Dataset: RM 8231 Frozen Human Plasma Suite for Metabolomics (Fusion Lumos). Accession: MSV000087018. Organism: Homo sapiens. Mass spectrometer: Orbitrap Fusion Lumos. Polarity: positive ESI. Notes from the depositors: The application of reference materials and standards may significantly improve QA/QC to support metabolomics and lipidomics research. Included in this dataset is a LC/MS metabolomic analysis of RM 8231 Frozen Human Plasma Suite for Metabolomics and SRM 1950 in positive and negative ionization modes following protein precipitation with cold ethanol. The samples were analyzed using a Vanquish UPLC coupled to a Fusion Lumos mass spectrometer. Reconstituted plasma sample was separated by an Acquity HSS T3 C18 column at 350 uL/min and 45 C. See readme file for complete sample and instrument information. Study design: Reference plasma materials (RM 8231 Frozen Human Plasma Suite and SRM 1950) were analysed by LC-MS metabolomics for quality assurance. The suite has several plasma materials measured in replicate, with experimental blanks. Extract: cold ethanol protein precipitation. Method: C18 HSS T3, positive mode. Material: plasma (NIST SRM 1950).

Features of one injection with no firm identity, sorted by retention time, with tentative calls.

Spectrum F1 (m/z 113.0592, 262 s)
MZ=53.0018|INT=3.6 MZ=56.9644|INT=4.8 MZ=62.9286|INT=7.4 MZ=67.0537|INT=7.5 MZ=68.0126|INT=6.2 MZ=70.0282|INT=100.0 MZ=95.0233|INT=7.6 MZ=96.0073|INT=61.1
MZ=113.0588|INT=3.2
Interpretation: Likely formula C6H8O2 ([M+H]+, ion C6H9O2+). Some main peaks are unassigned, so the spectrum may be mixed.

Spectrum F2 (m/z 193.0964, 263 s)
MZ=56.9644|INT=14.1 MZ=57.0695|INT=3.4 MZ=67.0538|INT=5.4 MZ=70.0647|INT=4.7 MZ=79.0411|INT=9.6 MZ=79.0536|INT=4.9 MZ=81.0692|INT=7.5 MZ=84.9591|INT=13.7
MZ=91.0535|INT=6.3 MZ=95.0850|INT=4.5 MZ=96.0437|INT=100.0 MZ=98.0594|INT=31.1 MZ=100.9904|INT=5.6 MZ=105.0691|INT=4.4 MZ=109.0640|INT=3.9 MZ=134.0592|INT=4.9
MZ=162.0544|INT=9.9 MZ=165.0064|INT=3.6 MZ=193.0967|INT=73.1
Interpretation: [M+H]+ of C10H12N2O2, probably cotinine N-oxide, CN1C(=O)CCC1c1ccc[n+]([O-])c1.
Structure candidates for C10H12N2O2 [M+H]+, most likely first: cotinine N-oxide, CN1C(=O)CCC1c1ccc[n+]([O-])c1: 73%; other: 27%
Peak formulas, by exact mass: m/z 193.0967 C10H13N2O2+ (precursor); m/z 162.0544 C9H8NO2+; m/z 134.0592 C8H8NO+; m/z 105.0691 C8H9+; m/z 98.0594 C5H8NO+; m/z 96.0437 C5H6NO+; m/z 95.0850 C7H11+; m/z 91.0535 C7H7+; m/z 81.0692 C6H9+; m/z 79.0536 C6H7+; m/z 70.0647 C4H8N+ pyrrolinium (proline/pyrrolidine immonium); m/z 67.0538 C5H7+

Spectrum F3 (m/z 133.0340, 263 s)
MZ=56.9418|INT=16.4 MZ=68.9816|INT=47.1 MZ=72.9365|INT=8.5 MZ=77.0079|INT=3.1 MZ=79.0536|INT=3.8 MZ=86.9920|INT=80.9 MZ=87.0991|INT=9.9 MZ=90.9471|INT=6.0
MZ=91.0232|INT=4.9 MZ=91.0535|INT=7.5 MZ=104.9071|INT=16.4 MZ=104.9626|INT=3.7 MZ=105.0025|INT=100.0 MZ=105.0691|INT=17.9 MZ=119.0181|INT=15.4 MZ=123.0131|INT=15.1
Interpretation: Probably not a sample metabolite as such: magnesium adduct ion, MgC3H9O4+.

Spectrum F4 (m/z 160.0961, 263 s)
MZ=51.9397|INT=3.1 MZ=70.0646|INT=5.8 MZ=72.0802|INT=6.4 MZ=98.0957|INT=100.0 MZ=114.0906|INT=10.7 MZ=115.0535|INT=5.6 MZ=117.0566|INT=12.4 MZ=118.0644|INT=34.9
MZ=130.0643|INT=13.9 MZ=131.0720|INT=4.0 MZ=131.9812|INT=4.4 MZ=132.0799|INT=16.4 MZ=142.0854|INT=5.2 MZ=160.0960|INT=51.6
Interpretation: Likely formula C7H13NO3 ([M+H]+, ion C7H14NO3+).
Peak formulas, by exact mass: m/z 160.0960 C7H14NO3+ (precursor); m/z 142.0854 C7H12NO2+; m/z 114.0906 C6H12NO+; m/z 98.0957 C6H12N+; m/z 72.0802 C4H10N+; m/z 70.0646 C4H8N+

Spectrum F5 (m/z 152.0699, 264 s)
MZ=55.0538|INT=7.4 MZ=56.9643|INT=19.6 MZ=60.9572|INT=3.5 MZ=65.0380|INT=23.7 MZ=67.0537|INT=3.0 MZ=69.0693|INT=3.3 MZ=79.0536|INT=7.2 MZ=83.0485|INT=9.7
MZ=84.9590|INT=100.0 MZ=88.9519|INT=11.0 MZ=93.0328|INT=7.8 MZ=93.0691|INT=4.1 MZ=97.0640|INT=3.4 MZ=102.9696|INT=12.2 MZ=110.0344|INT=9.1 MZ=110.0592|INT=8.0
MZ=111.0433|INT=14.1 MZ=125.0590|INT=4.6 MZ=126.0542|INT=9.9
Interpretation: Tentative composition C8H10NO2+. Some main peaks are unassigned, so the spectrum may be mixed.

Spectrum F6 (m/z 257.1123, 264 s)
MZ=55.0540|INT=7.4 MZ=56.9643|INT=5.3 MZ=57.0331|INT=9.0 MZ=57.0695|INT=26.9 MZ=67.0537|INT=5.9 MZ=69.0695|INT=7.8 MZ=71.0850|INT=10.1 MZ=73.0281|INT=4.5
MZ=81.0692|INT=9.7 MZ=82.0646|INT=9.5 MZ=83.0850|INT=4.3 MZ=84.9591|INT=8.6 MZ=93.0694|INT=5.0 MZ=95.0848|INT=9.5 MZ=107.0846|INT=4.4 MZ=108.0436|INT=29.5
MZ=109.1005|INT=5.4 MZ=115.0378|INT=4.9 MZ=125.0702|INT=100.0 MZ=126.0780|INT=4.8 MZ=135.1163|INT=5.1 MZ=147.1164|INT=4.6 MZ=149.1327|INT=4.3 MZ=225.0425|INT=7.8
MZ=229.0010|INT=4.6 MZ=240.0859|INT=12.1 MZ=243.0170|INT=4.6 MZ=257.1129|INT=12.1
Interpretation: Tentatively 1-(beta-Ribofuranosyl)-1,4-dihydronicotinamide, NC(=O)C1=CN(C2OC(CO)C(O)C2O)C=CC1 (C11H16N2O5, [M+H]+).
Structure candidates for C11H16N2O5 [M+H]+, most likely first: 1-(beta-Ribofuranosyl)-1,4-dihydronicotinamide, NC(=O)C1=CN(C2OC(CO)C(O)C2O)C=CC1: 50%; NC(=O)C1=CN(C2(O)COC(CO)C2O)C=CC1: 4%; other: 46%
Peak formulas, by exact mass: m/z 257.1129 C11H17N2O5+ (precursor); m/z 240.0859 C11H14NO5+; m/z 135.1163 C10H15+; m/z 125.0702 C6H9N2O+; m/z 115.0378 C5H7O3+; m/z 109.1005 C8H13+; m/z 108.0436 C6H6NO+; m/z 107.0846 C8H11+; m/z 95.0848 C7H11+; m/z 93.0694 C7H9+; m/z 83.0850 C6H11+; m/z 82.0646 C5H8N+; m/z 81.0692 C6H9+; m/z 73.0281 C3H5O2+; m/z 71.0850 C5H11+; m/z 69.0695 C5H9+; m/z 67.0537 C5H7+; m/z 57.0695 C4H9+; m/z 57.0331 C3H5O+; m/z 55.0540 C4H7+

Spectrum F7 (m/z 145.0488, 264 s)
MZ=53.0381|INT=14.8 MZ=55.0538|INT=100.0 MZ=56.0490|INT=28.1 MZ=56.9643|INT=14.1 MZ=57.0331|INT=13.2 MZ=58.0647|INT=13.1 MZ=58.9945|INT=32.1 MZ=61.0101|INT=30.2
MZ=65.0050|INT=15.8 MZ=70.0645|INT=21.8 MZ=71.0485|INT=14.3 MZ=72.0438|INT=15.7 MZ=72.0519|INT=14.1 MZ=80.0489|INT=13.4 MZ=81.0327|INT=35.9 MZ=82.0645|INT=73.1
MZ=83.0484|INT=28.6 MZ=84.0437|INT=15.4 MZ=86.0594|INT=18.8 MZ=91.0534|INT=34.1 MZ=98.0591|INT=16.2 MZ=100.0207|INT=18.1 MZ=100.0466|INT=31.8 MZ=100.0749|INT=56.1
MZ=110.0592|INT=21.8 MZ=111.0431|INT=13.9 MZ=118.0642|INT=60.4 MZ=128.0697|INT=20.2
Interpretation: Losses from the precursor: CH2O2 + H2O to 81.0327, C2H2O3 to 71.0485. Fragments with one fitting formula: 111.0431 C6H7O2+, 110.0592 C6H8NO+, 91.0534 C7H7+, 84.0437 C4H6NO+, 83.0484 C5H7O+, 82.0645 C5H8N+, 81.0327 C5H5O+, 80.0489 C5H6N+, 72.0438 C3H6NO+, 71.0485 C4H7O+, 57.0331 C3H5O+, 55.0538 C4H7+, 53.0381 C4H5+.

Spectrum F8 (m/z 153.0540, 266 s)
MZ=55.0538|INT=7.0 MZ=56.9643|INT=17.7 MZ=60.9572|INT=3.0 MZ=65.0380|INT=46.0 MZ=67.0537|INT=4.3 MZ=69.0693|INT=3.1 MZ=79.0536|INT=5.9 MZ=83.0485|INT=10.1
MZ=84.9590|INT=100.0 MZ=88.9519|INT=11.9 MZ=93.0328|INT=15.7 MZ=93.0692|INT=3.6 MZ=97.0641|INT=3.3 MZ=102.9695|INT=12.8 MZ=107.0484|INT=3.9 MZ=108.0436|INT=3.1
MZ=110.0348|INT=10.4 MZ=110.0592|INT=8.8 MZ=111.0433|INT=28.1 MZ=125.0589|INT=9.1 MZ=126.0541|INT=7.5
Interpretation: Tentative composition C8H9O3+.

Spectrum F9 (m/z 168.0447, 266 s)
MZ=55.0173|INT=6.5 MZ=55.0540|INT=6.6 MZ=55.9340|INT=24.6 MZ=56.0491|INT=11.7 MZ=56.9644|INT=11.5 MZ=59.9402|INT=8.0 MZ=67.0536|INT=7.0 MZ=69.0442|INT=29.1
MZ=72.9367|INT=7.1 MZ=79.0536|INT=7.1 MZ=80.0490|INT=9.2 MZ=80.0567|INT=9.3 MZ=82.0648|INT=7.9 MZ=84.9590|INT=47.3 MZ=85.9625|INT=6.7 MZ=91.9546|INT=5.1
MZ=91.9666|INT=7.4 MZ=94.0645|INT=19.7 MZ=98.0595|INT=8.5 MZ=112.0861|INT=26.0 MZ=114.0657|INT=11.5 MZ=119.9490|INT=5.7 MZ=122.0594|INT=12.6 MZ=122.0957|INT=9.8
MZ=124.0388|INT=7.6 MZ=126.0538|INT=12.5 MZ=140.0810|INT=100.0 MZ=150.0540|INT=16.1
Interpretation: Fragments with one fitting formula: 94.0645 C6H8N+.

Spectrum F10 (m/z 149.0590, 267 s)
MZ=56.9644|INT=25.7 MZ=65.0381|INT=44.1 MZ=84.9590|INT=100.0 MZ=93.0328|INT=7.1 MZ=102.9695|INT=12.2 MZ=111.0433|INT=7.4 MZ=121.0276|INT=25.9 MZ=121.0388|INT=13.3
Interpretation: Tentative composition C9H9O2+. Some main peaks are unassigned, so the spectrum may be mixed.

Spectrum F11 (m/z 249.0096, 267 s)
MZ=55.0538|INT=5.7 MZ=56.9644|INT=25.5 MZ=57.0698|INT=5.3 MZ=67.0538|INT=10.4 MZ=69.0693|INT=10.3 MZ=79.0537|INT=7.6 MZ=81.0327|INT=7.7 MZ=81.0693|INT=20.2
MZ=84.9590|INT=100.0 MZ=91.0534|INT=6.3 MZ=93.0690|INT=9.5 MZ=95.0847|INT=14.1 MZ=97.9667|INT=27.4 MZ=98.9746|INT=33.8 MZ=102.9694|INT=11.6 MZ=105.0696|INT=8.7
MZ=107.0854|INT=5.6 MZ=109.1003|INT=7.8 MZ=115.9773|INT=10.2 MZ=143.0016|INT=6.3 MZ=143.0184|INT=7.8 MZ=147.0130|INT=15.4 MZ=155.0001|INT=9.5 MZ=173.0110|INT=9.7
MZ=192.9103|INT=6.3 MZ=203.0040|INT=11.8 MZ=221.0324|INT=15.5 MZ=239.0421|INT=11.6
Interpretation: Losses from the precursor: CH2O2 to 203.0040.

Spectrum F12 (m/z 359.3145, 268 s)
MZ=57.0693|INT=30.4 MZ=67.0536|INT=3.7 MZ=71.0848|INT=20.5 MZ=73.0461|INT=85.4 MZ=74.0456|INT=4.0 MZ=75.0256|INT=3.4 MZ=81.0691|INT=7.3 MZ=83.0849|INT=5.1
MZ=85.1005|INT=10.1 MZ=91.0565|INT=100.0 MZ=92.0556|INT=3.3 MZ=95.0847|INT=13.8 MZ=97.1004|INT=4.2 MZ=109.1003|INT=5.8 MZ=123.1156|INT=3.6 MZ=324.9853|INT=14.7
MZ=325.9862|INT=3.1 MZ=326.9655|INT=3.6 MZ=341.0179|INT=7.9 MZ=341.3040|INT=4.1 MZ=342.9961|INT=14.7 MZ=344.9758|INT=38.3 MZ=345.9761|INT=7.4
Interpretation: Composition C21H43O4+; not identified further. Some main peaks are unassigned, so the spectrum may be mixed.

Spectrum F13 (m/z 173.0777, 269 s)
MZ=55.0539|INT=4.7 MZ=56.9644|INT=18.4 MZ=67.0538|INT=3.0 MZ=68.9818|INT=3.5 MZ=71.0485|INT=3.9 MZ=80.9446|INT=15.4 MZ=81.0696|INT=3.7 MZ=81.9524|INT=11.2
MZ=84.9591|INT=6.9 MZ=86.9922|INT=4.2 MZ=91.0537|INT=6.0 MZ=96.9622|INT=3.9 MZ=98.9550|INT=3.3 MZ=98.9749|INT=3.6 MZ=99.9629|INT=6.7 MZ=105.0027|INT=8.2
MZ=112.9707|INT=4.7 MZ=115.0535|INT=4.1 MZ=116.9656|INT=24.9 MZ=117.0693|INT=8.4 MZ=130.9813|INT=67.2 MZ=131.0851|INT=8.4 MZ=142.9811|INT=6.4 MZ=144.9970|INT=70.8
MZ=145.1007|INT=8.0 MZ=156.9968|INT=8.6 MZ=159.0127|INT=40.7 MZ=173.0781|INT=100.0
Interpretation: Tentative composition C6H14NaO4+. This ion alone may not settle the call. Some main peaks are unassigned, so the spectrum may be mixed.

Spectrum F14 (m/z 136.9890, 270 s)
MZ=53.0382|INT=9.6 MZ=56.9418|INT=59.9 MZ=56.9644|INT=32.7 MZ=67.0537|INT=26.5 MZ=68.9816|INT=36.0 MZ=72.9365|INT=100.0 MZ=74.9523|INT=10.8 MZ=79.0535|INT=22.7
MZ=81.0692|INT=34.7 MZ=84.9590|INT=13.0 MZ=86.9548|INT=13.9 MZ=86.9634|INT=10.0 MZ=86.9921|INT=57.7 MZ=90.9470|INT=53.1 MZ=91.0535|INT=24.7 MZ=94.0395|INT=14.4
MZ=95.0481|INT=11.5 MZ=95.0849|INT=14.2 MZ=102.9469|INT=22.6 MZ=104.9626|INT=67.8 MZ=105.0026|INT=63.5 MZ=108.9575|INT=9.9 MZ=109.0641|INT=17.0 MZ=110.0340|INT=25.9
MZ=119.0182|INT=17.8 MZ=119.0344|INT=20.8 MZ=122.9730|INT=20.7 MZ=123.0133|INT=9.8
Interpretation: Probably not a sample metabolite as such: iron adduct ion, FeC2H9O3+.

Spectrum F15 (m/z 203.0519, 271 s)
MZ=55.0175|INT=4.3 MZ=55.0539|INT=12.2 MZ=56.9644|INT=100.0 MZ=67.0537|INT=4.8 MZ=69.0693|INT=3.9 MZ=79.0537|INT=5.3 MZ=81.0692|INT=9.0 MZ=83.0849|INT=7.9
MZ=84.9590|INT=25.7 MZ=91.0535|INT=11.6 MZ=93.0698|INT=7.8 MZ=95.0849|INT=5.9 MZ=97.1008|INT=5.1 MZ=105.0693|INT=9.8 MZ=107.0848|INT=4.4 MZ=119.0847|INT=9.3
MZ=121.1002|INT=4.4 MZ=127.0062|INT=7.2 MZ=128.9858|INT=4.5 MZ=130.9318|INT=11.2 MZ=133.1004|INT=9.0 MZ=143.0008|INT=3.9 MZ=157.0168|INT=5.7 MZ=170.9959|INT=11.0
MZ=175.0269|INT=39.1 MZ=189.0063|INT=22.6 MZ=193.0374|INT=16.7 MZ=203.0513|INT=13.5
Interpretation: Tentative composition C6H12NaO6+. The call may need more than this one scan. Some main peaks are unassigned, so the spectrum may be mixed.

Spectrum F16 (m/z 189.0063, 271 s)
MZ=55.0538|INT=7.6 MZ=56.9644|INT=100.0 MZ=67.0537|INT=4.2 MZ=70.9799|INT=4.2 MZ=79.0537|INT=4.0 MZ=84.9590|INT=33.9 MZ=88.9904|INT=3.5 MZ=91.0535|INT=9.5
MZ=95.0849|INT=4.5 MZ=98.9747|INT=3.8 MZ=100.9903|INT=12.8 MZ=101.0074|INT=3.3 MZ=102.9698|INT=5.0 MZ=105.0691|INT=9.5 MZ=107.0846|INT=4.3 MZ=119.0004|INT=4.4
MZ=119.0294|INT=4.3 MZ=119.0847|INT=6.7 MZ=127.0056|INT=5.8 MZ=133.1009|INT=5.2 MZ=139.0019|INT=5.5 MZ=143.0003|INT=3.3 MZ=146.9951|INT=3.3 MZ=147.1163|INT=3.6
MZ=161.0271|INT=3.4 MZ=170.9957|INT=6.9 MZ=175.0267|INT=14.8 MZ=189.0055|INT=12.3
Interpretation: Probably not a sample metabolite as such: calcium adduct ion, CaC5H9O5+. This scan alone may not settle the call.

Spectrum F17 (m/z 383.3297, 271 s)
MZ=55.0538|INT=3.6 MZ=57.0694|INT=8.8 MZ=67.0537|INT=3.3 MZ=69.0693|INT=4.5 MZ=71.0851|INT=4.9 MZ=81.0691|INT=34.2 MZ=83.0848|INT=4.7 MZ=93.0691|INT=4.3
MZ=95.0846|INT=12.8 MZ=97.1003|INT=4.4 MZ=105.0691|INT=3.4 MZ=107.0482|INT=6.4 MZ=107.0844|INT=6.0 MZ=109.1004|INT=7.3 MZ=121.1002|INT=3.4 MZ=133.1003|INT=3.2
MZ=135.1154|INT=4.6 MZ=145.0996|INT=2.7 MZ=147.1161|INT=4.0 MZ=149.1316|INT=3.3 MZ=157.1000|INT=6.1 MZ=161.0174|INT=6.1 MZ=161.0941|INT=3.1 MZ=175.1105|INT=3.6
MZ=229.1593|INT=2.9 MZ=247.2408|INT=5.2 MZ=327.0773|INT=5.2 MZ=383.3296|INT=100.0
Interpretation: Tentatively 3,5-cholestadien-7-one, CC(C)CCCC(C)C1CCC2C3C(=O)C=C4C=CCCC4(C)C3CCC12C or a related isomer (C27H42O, [M+H]+). Class: Steroids and steroid derivatives.
Structure candidates for C27H42O [M+H]+, most likely first: 3,5-cholestadien-7-one, CC(C)CCCC(C)C1CCC2C3C(=O)C=C4C=CCCC4(C)C3CCC12C: 41%; CC(C)CCCC(C)C1CCC2C3=CC=C4CC(=O)CCC4(C)C3CCC21C: 20%; CC(C)CCCC(C)C1CCC2C3=CC(=O)C4CC=CCC4(C)C3CCC21C: 6%; other: 33%
Peak formulas, by exact mass: m/z 383.3296 C27H43O+ (precursor); m/z 247.2408 C18H31+; m/z 175.1105 C12H15O+; m/z 161.0941 C11H13O+; m/z 157.1000 C12H13+; m/z 149.1316 C11H17+; m/z 147.1161 C11H15+; m/z 145.0996 C11H13+; m/z 135.1154 C10H15+; m/z 133.1003 C10H13+; m/z 121.1002 C9H13+; m/z 109.1004 C8H13+; m/z 107.0844 C8H11+; m/z 107.0482 C7H7O+; m/z 105.0691 C8H9+; m/z 97.1003 C7H13+; m/z 95.0846 C7H11+; m/z 93.0691 C7H9+; m/z 83.0848 C6H11+; m/z 81.0691 C6H9+; m/z 71.0851 C5H11+; m/z 69.0693 C5H9+; m/z 67.0537 C5H7+; m/z 57.0694 C4H9+; m/z 55.0538 C4H7+

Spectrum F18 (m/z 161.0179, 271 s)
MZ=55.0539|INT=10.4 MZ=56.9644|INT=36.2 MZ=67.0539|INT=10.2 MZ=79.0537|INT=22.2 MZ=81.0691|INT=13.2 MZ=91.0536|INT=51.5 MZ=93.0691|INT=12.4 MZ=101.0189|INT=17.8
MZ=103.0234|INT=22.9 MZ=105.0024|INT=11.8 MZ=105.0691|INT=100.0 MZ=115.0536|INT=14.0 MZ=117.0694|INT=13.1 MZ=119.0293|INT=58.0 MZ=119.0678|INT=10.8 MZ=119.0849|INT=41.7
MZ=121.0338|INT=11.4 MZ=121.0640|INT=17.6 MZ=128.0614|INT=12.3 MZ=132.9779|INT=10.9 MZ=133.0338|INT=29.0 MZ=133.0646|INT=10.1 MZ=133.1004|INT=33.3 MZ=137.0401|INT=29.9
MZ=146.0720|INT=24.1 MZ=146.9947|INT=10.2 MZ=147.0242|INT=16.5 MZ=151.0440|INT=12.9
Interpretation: Reads as inorganic or metal-containing ion. This scan alone may not settle the call.

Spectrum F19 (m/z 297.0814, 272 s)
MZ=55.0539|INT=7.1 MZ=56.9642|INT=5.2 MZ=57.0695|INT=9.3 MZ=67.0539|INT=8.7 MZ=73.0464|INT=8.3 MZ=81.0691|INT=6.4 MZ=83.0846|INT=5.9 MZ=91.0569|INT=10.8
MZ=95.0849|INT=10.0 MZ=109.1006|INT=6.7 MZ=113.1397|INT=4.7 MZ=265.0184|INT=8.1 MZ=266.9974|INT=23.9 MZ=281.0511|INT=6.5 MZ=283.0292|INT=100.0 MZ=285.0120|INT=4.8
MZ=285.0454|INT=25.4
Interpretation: Fragments with one fitting formula: 95.0849 C7H11+, 83.0846 C6H11+, 81.0691 C6H9+, 67.0539 C5H7+, 57.0695 C4H9+, 55.0539 C4H7+.
